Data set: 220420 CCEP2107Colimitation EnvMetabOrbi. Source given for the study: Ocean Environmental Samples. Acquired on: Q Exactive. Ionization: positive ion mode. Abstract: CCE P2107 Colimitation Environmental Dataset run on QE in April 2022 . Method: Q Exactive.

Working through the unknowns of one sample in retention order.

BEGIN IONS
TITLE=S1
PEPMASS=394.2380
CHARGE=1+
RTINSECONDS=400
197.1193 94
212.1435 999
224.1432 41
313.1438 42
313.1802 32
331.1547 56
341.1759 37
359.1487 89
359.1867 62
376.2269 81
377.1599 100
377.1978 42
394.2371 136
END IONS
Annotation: Likely formula C25H31NO3 ([M+H]+, ion C25H32NO3+).
Annotated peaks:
m/z 212.1435 C15H18N+ (loss of C10H14O3)
m/z 224.1432 C16H18N+ (loss of C9H14O3)
m/z 376.2269 C25H30NO2+ (loss of H2O)
m/z 394.2371 C25H32NO3+ precursor

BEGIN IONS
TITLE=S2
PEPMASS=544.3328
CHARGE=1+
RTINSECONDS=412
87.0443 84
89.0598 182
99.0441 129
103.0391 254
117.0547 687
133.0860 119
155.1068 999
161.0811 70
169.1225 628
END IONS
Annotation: Ion formula probably C24H50NO12+.
Annotated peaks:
m/z 87.0443 C4H7O2+
m/z 89.0598 C4H9O2+
m/z 99.0441 C5H7O2+
m/z 103.0391 C4H7O3+
m/z 117.0547 C5H9O3+
m/z 133.0860 C6H13O3+
m/z 155.1068 C9H15O2+
m/z 161.0811 C7H13O4+
m/z 169.1225 C10H17O2+

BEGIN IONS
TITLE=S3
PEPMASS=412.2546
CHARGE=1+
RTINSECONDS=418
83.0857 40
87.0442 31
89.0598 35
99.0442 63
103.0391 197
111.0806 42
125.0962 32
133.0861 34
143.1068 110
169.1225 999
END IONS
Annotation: Likely formula C18H34O9 ([M+NH4]+, ion C18H38NO9+). Class: Carboxylic acids and derivatives.
Annotated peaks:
m/z 99.0442 C5H7O2+
m/z 103.0391 C4H7O3+
m/z 111.0806 C7H11O+
m/z 143.1068 C8H15O2+
m/z 169.1225 C10H17O2+

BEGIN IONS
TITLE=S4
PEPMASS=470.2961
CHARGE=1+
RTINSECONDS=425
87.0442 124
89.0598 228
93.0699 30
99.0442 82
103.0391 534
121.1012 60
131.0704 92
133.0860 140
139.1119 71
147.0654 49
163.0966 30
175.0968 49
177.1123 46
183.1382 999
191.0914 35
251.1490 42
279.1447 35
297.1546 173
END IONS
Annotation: Likely formula C21H40O10 ([M+NH4]+, ion C21H44NO10+).
Annotated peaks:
m/z 87.0442 C4H7O2+
m/z 89.0598 C4H9O2+
m/z 99.0442 C5H7O2+
m/z 103.0391 C4H7O3+
m/z 121.1012 C9H13+
m/z 131.0704 C6H11O3+
m/z 133.0860 C6H13O3+
m/z 139.1119 C9H15O+
m/z 147.0654 C6H11O4+
m/z 175.0968 C8H15O4+
m/z 177.1123 C8H17O4+
m/z 183.1382 C11H19O2+
m/z 251.1490 C11H23O6+
m/z 297.1546 C12H25O8+ (loss of C9H19NO2)

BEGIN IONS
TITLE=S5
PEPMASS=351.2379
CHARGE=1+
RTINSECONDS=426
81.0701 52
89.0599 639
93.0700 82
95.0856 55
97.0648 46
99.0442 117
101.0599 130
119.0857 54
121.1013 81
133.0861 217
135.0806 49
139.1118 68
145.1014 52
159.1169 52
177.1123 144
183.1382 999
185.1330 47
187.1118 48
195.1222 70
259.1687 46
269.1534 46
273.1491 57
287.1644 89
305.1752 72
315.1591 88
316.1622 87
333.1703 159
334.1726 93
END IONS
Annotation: Likely formula C17H34O7 ([M+H]+, ion C17H35O7+).
Annotated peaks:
m/z 81.0701 C6H9+
m/z 89.0599 C4H9O2+
m/z 93.0700 C7H9+
m/z 95.0856 C7H11+
m/z 97.0648 C6H9O+
m/z 99.0442 C5H7O2+
m/z 101.0599 C5H9O2+
m/z 119.0857 C9H11+
m/z 121.1013 C9H13+
m/z 133.0861 C6H13O3+
m/z 135.0806 C9H11O+
m/z 139.1118 C9H15O+
m/z 145.1014 C11H13+
m/z 159.1169 C12H15+ (loss of C5H20O7)
m/z 177.1123 C8H17O4+ (loss of C9H18O3)
m/z 183.1382 C11H19O2+ (loss of C6H16O5)
m/z 185.1330 C14H17+ (loss of C3H18O7)
m/z 187.1118 C13H15O+ (loss of C4H20O6)
m/z 195.1222 C8H19O5+ (loss of C9H16O2)

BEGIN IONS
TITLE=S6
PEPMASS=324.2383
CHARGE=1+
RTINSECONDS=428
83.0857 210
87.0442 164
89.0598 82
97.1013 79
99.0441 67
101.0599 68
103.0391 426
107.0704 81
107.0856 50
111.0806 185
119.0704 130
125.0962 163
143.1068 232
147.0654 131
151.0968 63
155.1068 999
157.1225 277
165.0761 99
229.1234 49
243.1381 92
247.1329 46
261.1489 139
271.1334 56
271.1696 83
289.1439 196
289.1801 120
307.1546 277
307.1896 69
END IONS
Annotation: Ion formula probably C15H34NO6+.
Annotated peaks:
m/z 83.0857 C6H11+
m/z 87.0442 C4H7O2+
m/z 89.0598 C4H9O2+
m/z 97.1013 C7H13+
m/z 99.0441 C5H7O2+
m/z 101.0599 C5H9O2+
m/z 103.0391 C4H7O3+
m/z 107.0704 C4H11O3+
m/z 107.0856 C8H11+
m/z 111.0806 C7H11O+
m/z 119.0704 C5H11O3+
m/z 125.0962 C8H13O+ (loss of C7H21NO5)
m/z 143.1068 C8H15O2+ (loss of C7H19NO4)
m/z 147.0654 C6H11O4+ (loss of C9H23NO2)
m/z 151.0968 C6H15O4+ (loss of C9H19NO2)
m/z 155.1068 C9H15O2+ (loss of C6H19NO4)
m/z 157.1225 C9H17O2+ (loss of C6H17NO4)
m/z 165.0761 C6H13O5+ (loss of C9H21NO)

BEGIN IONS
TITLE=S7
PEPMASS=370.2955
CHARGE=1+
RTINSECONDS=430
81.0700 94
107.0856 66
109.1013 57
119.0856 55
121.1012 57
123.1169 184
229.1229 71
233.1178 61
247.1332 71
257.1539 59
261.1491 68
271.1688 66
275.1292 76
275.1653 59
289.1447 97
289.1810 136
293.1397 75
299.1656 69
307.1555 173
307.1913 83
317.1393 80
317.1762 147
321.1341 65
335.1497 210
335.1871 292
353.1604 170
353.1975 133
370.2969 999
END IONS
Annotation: Ion formula probably C21H40NO4+. Much of the strong signal is not assigned to this ion.

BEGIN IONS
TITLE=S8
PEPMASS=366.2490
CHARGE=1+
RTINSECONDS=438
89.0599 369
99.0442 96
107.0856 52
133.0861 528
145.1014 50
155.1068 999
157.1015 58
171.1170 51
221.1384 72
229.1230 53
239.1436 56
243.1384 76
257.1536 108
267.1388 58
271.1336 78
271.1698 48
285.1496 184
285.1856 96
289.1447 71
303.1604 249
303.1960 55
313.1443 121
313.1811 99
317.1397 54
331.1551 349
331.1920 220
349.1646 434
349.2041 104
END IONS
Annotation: Ion formula probably C17H36NO7+.
Annotated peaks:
m/z 89.0599 C4H9O2+
m/z 99.0442 C5H7O2+
m/z 107.0856 C8H11+
m/z 133.0861 C6H13O3+
m/z 145.1014 C11H13+
m/z 155.1068 C9H15O2+
m/z 157.1015 C12H13+
m/z 171.1170 C13H15+ (loss of C4H21NO7)
m/z 221.1384 C10H21O5+ (loss of C7H15NO2)

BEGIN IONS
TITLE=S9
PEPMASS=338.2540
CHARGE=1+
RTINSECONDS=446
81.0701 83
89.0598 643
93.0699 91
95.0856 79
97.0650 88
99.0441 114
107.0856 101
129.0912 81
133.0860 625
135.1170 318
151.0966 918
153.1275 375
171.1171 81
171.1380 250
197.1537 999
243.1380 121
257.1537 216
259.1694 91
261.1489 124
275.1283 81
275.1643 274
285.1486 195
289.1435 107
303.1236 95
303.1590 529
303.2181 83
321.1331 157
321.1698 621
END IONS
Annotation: Ion formula probably C16H36NO6+. Much of the strong signal is not assigned to this ion.

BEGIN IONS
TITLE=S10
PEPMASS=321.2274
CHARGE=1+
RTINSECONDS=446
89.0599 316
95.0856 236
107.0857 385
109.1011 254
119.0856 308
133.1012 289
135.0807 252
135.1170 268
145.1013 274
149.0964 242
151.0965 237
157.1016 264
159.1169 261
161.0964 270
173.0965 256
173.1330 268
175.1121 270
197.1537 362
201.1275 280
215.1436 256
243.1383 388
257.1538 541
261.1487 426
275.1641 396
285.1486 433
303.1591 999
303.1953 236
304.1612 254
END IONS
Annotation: Likely formula C16H32O6 ([M+H]+, ion C16H33O6+). A better scan would help confirm this.
Annotated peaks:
m/z 89.0599 C4H9O2+
m/z 95.0856 C7H11+
m/z 107.0857 C8H11+
m/z 109.1011 C8H13+
m/z 119.0856 C9H11+
m/z 133.1012 C10H13+ (loss of C6H20O6)
m/z 135.0807 C9H11O+ (loss of C7H22O5)
m/z 135.1170 C10H15+ (loss of C6H18O6)
m/z 145.1013 C11H13+ (loss of C5H20O6)
m/z 149.0964 C10H13O+ (loss of C6H20O5)
m/z 151.0965 C6H15O4+ (loss of C10H18O2)
m/z 157.1016 C12H13+ (loss of C4H20O6)
m/z 159.1169 C12H15+ (loss of C4H18O6)
m/z 161.0964 C11H13O+ (loss of C5H20O5)
m/z 173.0965 C12H13O+ (loss of C4H20O5)
m/z 173.1330 C13H17+ (loss of C3H16O6)
m/z 175.1121 C12H15O+ (loss of C4H18O5)

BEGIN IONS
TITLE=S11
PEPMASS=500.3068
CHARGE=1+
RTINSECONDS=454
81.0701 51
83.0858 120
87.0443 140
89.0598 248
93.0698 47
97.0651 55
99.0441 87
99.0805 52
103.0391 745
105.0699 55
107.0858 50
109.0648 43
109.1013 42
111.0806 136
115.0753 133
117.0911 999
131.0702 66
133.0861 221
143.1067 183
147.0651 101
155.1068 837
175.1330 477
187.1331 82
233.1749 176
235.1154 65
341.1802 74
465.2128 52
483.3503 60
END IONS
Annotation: Likely formula C22H42O11 ([M+NH4]+, ion C22H46NO11+).
Annotated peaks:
m/z 81.0701 C6H9+
m/z 83.0858 C6H11+
m/z 87.0443 C4H7O2+
m/z 89.0598 C4H9O2+
m/z 93.0698 C7H9+
m/z 97.0651 C6H9O+
m/z 99.0441 C5H7O2+
m/z 99.0805 C6H11O+
m/z 103.0391 C4H7O3+
m/z 105.0699 C8H9+
m/z 107.0858 C8H11+
m/z 109.0648 C7H9O+
m/z 109.1013 C8H13+
m/z 111.0806 C7H11O+
m/z 115.0753 C6H11O2+
m/z 117.0911 C6H13O2+
m/z 131.0702 C6H11O3+
m/z 133.0861 C6H13O3+
m/z 143.1067 C8H15O2+
m/z 147.0651 C6H11O4+
m/z 155.1068 C9H15O2+
m/z 175.1330 C9H19O3+
m/z 187.1331 C10H19O3+
m/z 233.1749 C12H25O4+
m/z 341.1802 C14H29O9+ (loss of C8H17NO2)

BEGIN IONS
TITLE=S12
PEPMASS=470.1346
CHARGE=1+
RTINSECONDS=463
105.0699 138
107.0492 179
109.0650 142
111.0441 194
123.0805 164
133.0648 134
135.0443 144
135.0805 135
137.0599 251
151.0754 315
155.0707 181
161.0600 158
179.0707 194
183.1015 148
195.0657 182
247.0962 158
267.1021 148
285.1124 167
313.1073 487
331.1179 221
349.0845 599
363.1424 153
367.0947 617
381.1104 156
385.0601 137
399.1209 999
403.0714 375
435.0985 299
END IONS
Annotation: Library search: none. Candidate ion formulas, none certain: C26H20N3O6+ (92% of fragment height). Neutral losses: H2O + NH3 to 435.0985. By mass alone: 155.0707 C8H11O3+, 151.0754 C9H11O2+, 137.0599 C8H9O2+, 135.0805 C9H11O+, 123.0805 C8H11O+, 111.0441 C6H7O2+, 109.0650 C7H9O+, 107.0492 C7H7O+, 105.0699 C8H9+.

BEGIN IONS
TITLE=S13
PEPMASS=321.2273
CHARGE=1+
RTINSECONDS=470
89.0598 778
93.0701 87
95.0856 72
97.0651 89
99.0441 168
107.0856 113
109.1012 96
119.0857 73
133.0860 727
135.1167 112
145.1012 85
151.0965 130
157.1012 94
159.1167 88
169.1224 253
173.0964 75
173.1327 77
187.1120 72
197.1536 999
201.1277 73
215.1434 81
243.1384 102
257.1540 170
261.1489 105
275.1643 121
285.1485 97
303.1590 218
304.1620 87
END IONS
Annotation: Likely formula C16H32O6 ([M+H]+, ion C16H33O6+).
Annotated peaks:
m/z 89.0598 C4H9O2+
m/z 93.0701 C7H9+
m/z 95.0856 C7H11+
m/z 97.0651 C6H9O+
m/z 99.0441 C5H7O2+
m/z 107.0856 C8H11+
m/z 109.1012 C8H13+
m/z 119.0857 C9H11+
m/z 133.0860 C6H13O3+ (loss of C10H20O3)
m/z 135.1167 C10H15+ (loss of C6H18O6)
m/z 145.1012 C11H13+ (loss of C5H20O6)
m/z 151.0965 C6H15O4+ (loss of C10H18O2)
m/z 157.1012 C12H13+ (loss of C4H20O6)
m/z 159.1167 C12H15+ (loss of C4H18O6)
m/z 169.1224 C10H17O2+ (loss of C6H16O4)
m/z 173.0964 C12H13O+ (loss of C4H20O5)
m/z 173.1327 C13H17+ (loss of C3H16O6)

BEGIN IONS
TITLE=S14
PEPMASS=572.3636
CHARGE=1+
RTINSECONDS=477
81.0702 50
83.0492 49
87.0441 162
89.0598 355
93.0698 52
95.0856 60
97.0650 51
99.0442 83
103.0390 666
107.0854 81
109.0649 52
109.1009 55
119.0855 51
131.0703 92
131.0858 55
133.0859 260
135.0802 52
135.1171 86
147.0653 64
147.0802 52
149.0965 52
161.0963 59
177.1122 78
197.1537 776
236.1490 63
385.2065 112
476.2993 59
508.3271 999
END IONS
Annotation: Likely formula C26H50O12 ([M+NH4]+, ion C26H54NO12+). A better scan would help confirm this.
Annotated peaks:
m/z 81.0702 C6H9+
m/z 83.0492 C5H7O+
m/z 87.0441 C4H7O2+
m/z 89.0598 C4H9O2+
m/z 93.0698 C7H9+
m/z 95.0856 C7H11+
m/z 97.0650 C6H9O+
m/z 99.0442 C5H7O2+
m/z 103.0390 C4H7O3+
m/z 107.0854 C8H11+
m/z 109.0649 C7H9O+
m/z 109.1009 C8H13+
m/z 119.0855 C9H11+
m/z 131.0703 C6H11O3+
m/z 131.0858 C10H11+
m/z 133.0859 C6H13O3+
m/z 135.0802 C9H11O+
m/z 135.1171 C10H15+
m/z 147.0653 C6H11O4+
m/z 147.0802 C10H11O+
m/z 149.0965 C10H13O+
m/z 161.0963 C11H13O+
m/z 177.1122 C8H17O4+
m/z 197.1537 C12H21O2+
m/z 236.1490 C10H22NO5+
m/z 385.2065 C16H33O10+ (loss of C10H21NO2)

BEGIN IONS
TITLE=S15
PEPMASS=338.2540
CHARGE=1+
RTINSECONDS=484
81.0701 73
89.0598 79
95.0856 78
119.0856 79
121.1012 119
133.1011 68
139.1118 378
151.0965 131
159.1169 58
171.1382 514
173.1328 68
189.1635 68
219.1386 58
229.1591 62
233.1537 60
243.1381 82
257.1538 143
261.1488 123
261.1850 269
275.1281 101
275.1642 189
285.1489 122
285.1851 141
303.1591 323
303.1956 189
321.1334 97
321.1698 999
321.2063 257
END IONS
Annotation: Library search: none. Formula: undetermined. By mass alone: 151.0965 C6H15O4+, 133.1011 C10H13+, 121.1012 C9H13+, 119.0856 C9H11+, 95.0856 C7H11+, 89.0598 C4H9O2+, 81.0701 C6H9+.

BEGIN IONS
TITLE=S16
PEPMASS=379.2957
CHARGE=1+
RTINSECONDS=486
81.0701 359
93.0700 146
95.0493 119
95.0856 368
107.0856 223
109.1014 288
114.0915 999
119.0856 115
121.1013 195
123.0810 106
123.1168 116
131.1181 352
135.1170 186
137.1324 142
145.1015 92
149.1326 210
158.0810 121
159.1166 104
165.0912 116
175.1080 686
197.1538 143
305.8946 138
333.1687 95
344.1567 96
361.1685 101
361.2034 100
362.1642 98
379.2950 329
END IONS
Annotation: Likely formula C22H38N2O3 ([M+H]+, ion C22H39N2O3+).
Annotated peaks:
m/z 81.0701 C6H9+
m/z 93.0700 C7H9+
m/z 95.0493 C6H7O+
m/z 95.0856 C7H11+
m/z 107.0856 C8H11+
m/z 109.1014 C8H13+
m/z 114.0915 C6H12NO+
m/z 119.0856 C9H11+
m/z 121.1013 C9H13+
m/z 123.0810 C8H11O+
m/z 123.1168 C9H15+
m/z 131.1181 C6H15N2O+
m/z 135.1170 C10H15+
m/z 137.1324 C10H17+
m/z 145.1015 C11H13+
m/z 149.1326 C11H17+
m/z 158.0810 C7H12NO3+
m/z 159.1166 C12H15+
m/z 165.0912 C10H13O2+
m/z 175.1080 C7H15N2O3+
m/z 197.1538 C12H21O2+ (loss of C10H18N2O)
m/z 379.2950 C22H39N2O3+ precursor

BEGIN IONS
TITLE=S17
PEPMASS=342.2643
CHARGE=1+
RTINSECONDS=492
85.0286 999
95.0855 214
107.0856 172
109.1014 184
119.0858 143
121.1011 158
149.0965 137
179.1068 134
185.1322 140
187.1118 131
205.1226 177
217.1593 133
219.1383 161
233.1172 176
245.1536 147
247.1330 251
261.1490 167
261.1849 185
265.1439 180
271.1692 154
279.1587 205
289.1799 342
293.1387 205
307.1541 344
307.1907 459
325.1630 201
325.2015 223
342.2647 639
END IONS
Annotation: Ion formula probably C19H36NO4+.

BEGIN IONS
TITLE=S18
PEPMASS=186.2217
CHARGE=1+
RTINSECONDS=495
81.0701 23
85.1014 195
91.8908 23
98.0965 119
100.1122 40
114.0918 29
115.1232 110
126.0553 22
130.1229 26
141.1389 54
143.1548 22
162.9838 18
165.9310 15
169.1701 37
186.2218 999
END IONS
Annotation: Ion formula C12H28N+; adduct and structure open.

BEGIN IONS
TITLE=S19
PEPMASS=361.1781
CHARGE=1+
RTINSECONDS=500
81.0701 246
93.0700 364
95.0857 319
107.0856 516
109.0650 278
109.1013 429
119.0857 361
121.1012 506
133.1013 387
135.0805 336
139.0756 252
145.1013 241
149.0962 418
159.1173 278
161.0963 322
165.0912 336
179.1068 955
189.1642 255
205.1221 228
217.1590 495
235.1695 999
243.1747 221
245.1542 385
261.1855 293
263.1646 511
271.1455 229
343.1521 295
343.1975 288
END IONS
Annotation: Ion formula probably C18H30ClO5+. This ion alone may not settle the call.
Annotated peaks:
m/z 81.0701 C6H9+
m/z 93.0700 C7H9+
m/z 95.0857 C7H11+
m/z 107.0856 C8H11+
m/z 109.0650 C7H9O+
m/z 109.1013 C8H13+
m/z 119.0857 C9H11+
m/z 121.1012 C9H13+
m/z 133.1013 C10H13+
m/z 135.0805 C9H11O+
m/z 139.0756 C8H11O2+
m/z 145.1013 C11H13+
m/z 149.0962 C10H13O+
m/z 159.1173 C12H15+
m/z 161.0963 C11H13O+
m/z 165.0912 C10H13O2+ (loss of C8H17ClO3)
m/z 179.1068 C11H15O2+ (loss of C7H15ClO3)
m/z 189.1642 C14H21+ (loss of C4H9ClO5)
m/z 217.1590 C15H21O+ (loss of C3H9ClO4)
m/z 235.1695 C15H23O2+ (loss of C3H7ClO3)
m/z 243.1747 C17H23O+ (loss of CH7ClO4)
m/z 245.1542 C16H21O2+ (loss of C2H9ClO3)
m/z 261.1855 C17H25O2+ (loss of CH5ClO3)
m/z 263.1646 C16H23O3+ (loss of C2H7ClO2)
m/z 271.1455 C15H24ClO2+ (loss of C3H6O3)
